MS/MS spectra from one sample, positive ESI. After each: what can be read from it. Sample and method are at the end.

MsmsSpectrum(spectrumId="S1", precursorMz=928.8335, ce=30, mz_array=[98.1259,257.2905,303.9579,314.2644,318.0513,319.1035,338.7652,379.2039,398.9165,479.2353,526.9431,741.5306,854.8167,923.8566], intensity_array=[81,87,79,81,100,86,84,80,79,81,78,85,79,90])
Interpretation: Tentative composition C59H110NO6+. Much of the strong signal is not assigned to this ion. RT 1325 s.

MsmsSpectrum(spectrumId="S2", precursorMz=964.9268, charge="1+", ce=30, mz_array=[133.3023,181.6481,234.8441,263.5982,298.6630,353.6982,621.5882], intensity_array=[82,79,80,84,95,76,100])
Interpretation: Tentative composition C61H122NO6+. Much of the strong signal is not assigned to this ion. RT 1322 s.

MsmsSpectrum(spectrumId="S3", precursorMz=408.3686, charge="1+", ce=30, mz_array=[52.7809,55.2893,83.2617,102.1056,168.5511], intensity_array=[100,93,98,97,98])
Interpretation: Tentative composition C22H50NO5+. A better scan would help confirm this. Much of the strong signal is not assigned to this ion. RT 1324 s.

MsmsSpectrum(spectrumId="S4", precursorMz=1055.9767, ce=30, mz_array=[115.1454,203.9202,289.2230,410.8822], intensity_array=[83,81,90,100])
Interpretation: Tentative composition C68H128NO6+. What was isolated is the M+1 isotope of that ion. RT 1321 s.

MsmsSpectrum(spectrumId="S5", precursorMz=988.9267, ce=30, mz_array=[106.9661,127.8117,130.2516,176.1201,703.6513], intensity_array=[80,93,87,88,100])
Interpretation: Tentative composition C63H122NO6+. Much of the strong signal is not assigned to this ion. RT 1323 s.

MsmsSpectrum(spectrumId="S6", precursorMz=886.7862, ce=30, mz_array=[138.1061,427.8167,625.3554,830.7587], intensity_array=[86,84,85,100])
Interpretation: The ion is C56H104NO6+. Much of the strong signal is not assigned to this ion. RT 1325 s.

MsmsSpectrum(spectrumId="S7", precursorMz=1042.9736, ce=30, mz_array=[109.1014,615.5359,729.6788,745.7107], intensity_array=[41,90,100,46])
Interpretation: Tentative composition C67H128NO6+. A better scan would help confirm this. RT 1323 s.

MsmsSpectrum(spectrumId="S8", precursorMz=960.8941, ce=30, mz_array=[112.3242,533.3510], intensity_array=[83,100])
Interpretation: Tentative composition C61H118NO6+. A better scan would help confirm this. Much of the strong signal is not assigned to this ion. RT 1322 s.

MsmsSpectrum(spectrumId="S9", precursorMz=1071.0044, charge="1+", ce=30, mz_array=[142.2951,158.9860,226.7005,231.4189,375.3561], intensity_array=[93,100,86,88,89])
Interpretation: The ion is C69H132NO6+. A better scan would help confirm this. Much of the strong signal is not assigned to this ion. RT 1323 s.

MsmsSpectrum(spectrumId="S10", precursorMz=478.3891, charge="1+", ce=30, mz_array=[88.1120], intensity_array=[100], label=["C5H14N+"])
Interpretation: The ion is C29H52NO4+. Likely class: Steroids and steroid derivatives. A better scan would help confirm this. RT 1323 s.

MsmsSpectrum(spectrumId="S11", precursorMz=449.3374, charge="1+", ce=30, mz_array=[54.7751,58.5248,59.0604,60.0807,63.8172,75.8019,88.1118], intensity_array=[24,24,41,100,22,26,51], label=["","","C2H7N2+","C3H10N+","","","C5H14N+"])
Interpretation: Tentative composition C26H45N2O4+. A better scan would help confirm this. RT 1322 s.

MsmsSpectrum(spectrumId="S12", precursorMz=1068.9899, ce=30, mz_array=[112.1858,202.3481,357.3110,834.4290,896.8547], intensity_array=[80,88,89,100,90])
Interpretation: Tentative composition C69H130NO6+. A better scan would help confirm this. Much of the strong signal is not assigned to this ion. RT 1323 s.

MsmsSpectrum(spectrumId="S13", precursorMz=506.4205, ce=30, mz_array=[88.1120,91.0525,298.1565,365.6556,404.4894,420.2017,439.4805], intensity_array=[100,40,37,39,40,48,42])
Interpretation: Tentative composition C31H56NO4+. A better scan would help confirm this. Much of the strong signal is not assigned to this ion. RT 1322 s.

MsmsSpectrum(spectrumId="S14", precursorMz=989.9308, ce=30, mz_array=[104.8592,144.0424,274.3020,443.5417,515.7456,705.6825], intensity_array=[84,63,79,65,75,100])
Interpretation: Tentative composition C63H122NO6+. What was isolated is the M+1 isotope of that ion. RT 1324 s.

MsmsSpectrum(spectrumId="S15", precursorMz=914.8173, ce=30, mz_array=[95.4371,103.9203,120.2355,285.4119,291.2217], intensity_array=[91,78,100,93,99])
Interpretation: Tentative composition C58H108NO6+. A better scan would help confirm this. Much of the strong signal is not assigned to this ion. RT 1325 s.

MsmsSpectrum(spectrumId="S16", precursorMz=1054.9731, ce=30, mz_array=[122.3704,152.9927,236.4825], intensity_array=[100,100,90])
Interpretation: Tentative composition C68H128NO6+. A better scan would help confirm this. Much of the strong signal is not assigned to this ion. RT 1321 s.

MsmsSpectrum(spectrumId="S17", precursorMz=760.5780, charge="1+", ce=30, mz_array=[89.0599,133.0859,228.2965,279.7281], intensity_array=[100,85,49,37], label=["C4H9O2+","C6H13O3+","",""])
Interpretation: C38H82NO13+; most likely C38H78O13 as [M+NH4]+. No structure assigned. RT 1322 s.
Possible structures for C38H78O13 [M+NH4]+ (probability): 0.18 CCCCCCCCCCCCCCOCCOCCOCCOCCOCCOCCOCCOCCOCCOCCOCCOCCO; 0.05 CCCCCCCOCCOCCOCCOCCOCCOCCOCCOCCOCCOCCOCCOCCOCCCCCCC; 0.05 CCCCCCCCOCCOCCOCCOCCOCCOCCOCCOCCOCCOCCOCCOCCOCCCCCC; 0.72 something else

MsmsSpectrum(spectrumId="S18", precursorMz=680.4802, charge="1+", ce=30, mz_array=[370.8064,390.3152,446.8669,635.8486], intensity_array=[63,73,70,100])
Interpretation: Tentative composition C42H67NO4P+. A better scan would help confirm this. Much of the strong signal is not assigned to this ion. RT 1322 s.

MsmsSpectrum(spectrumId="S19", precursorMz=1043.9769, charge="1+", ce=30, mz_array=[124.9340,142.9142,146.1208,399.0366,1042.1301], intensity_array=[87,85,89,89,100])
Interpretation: Tentative composition C67H128NO6+. What was isolated is the M+1 isotope of that ion. RT 1323 s.

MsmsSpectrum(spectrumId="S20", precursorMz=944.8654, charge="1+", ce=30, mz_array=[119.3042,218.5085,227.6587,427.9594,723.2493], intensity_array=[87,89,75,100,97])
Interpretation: Tentative composition C60H114NO6+. A better scan would help confirm this. Much of the strong signal is not assigned to this ion. RT 1324 s.

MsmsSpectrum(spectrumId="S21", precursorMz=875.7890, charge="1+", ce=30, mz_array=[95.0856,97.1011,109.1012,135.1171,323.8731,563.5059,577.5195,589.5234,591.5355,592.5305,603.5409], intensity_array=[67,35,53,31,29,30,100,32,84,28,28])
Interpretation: The ion is C55H104NO6+. Likely class: Glycerolipids. What was isolated is the M+1 isotope of that ion. RT 1322 s.

MsmsSpectrum(spectrumId="S22", precursorMz=716.5518, charge="1+", ce=30, mz_array=[89.0598,116.5104,133.0858,165.8233], intensity_array=[91,20,100,20], label=["C4H9O2+","","C6H13O3+",""])
Interpretation: C36H78NO12+; most likely C36H74O12 as [M+NH4]+. No structure assigned. RT 1322 s.

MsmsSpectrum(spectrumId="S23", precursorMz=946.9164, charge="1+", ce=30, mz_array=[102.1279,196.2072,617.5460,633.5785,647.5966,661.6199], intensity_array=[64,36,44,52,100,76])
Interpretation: Tentative composition C61H120NO5+. A better scan would help confirm this. RT 1322 s.

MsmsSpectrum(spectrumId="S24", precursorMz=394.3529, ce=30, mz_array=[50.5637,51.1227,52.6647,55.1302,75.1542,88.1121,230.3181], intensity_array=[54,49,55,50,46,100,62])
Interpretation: Tentative composition C21H48NO5+. A better scan would help confirm this. Much of the strong signal is not assigned to this ion. The spectrum may be mixed. RT 1322 s.

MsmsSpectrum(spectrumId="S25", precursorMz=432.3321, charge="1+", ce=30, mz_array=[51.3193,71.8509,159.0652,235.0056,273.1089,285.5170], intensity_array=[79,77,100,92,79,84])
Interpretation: The ion is C23H46NO6+. A better scan would help confirm this. Much of the strong signal is not assigned to this ion. RT 1325 s.

MsmsSpectrum(spectrumId="S26", precursorMz=263.2694, charge="1+", ce=30, mz_array=[57.0351,87.6288,132.1382,132.4134,146.1538,153.4670], intensity_array=[4,4,100,4,11,4], label=["","","C7H18NO+","","C8H20NO+",""])
Interpretation: Tentative composition C14H35N2O2+. A better scan would help confirm this. RT 1323 s.

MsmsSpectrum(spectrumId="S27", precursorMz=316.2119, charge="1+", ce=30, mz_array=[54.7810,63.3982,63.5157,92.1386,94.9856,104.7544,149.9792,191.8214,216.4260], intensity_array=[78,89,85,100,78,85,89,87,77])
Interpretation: Tentative composition C16H30NO5+. A better scan would help confirm this. Much of the strong signal is not assigned to this ion. RT 1324 s.

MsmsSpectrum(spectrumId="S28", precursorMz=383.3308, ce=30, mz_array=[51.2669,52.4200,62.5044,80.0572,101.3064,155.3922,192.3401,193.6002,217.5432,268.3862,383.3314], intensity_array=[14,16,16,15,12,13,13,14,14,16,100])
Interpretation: Tentative composition C27H43O+. A better scan would help confirm this. Much of the strong signal is not assigned to this ion. RT 1322 s.

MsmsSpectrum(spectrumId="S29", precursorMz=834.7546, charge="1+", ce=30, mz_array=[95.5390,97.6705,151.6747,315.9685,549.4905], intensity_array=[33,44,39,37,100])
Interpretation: The ion is C52H100NO6+. A better scan would help confirm this. Much of the strong signal is not assigned to this ion. RT 1324 s.

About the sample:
Organism: Caenorhabditis elegans
Acquired on: Thermo Orbitrap ID-X Tribrid
Genotype: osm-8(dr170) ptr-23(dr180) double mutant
Time: day 1 adult
Medium: NGM plates with OP50, 51 mM NaCl
Material: whole worms (day 1 adults)
Method: positive mode lipidomics, C18
Run details: sample source: C.Elegans tissue
Dataset: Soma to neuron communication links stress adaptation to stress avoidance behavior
